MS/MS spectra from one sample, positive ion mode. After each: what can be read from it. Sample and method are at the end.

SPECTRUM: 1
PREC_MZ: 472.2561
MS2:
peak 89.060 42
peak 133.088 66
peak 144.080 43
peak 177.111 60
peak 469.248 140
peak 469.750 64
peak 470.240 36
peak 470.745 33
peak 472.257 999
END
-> Low-mass fragments fit 144.080 C10H10N+, 89.060 C4H9O2+. Possible markers: 89.060 (polyethylene glycol unit). It comes off at 4.3 min.

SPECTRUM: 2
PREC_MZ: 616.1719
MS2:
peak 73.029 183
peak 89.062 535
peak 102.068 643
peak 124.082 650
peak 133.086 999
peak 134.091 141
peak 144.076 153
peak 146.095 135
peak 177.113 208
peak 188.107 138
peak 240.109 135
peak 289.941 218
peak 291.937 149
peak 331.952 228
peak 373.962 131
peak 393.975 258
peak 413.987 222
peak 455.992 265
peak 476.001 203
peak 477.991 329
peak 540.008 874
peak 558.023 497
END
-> Low-mass fragments fit 133.086 C6H13O3+, 73.029 C3H5O2+. Possible markers: 133.086 (polyethylene glycol unit). It comes off at 5.3 min.

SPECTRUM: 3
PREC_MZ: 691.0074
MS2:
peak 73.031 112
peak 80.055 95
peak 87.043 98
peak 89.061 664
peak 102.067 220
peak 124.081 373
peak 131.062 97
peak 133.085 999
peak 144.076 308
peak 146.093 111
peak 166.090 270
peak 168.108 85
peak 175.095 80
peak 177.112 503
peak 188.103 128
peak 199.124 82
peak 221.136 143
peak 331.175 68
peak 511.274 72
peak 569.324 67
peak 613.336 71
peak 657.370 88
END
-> Low-mass fragments fit 144.076 C5H10N3O2+. It comes off at 5.3 min.

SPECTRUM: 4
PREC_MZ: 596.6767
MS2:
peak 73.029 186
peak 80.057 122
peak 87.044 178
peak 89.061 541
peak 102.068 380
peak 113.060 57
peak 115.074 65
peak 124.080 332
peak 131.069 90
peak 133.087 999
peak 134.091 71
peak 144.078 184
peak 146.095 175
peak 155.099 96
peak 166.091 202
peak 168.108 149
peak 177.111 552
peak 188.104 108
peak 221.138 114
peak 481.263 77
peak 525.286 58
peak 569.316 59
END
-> Low-mass fragments fit 113.060 C6H9O2+, 87.044 C4H7O2+, 73.029 C3H5O2+. It comes off at 5.3 min.

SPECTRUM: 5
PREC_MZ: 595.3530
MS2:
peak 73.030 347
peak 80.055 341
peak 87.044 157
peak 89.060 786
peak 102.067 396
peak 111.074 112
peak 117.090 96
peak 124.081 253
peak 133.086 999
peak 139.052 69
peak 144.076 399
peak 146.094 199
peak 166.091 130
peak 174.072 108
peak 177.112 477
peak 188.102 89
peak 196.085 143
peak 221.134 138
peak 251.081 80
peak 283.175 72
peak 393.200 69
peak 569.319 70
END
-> Low-mass fragments fit 144.076 C5H10N3O2+, 133.086 C6H13O3+, 89.060 C4H9O2+, 87.044 C4H7O2+. Possible markers: 133.086 (polyethylene glycol unit), 89.060 (polyethylene glycol unit). It comes off at 5.4 min.

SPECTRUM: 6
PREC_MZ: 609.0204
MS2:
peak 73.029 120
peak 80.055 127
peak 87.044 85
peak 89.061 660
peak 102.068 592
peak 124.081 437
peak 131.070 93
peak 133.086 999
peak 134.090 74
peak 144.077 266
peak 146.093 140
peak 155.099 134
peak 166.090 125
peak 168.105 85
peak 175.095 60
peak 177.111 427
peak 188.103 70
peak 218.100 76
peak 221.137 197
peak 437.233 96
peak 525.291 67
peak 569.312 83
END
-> Low-mass fragments fit 133.086 C6H13O3+, 131.070 C6H11O3+, 87.044 C4H7O2+. Possible markers: 133.086 (polyethylene glycol unit). It comes off at 5.4 min.

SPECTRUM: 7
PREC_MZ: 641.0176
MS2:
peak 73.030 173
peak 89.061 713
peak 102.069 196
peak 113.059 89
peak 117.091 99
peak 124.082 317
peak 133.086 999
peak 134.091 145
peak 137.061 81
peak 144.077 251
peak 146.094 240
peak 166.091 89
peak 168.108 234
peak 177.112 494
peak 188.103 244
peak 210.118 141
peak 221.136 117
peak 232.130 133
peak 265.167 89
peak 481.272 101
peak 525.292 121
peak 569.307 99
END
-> Low-mass fragments fit 133.086 C6H13O3+. Possible markers: 133.086 (polyethylene glycol unit). It comes off at 5.4 min.

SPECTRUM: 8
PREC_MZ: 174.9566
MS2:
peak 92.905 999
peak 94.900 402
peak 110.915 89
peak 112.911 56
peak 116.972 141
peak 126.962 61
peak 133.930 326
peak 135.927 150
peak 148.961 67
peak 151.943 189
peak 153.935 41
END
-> Reads as inorganic or metal-containing ion. It comes off at 11.4 min.

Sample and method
Acquired on: maXis
Sample metadata: run type: standard; method: C18 positive ESI maXis; material: standard mix
Data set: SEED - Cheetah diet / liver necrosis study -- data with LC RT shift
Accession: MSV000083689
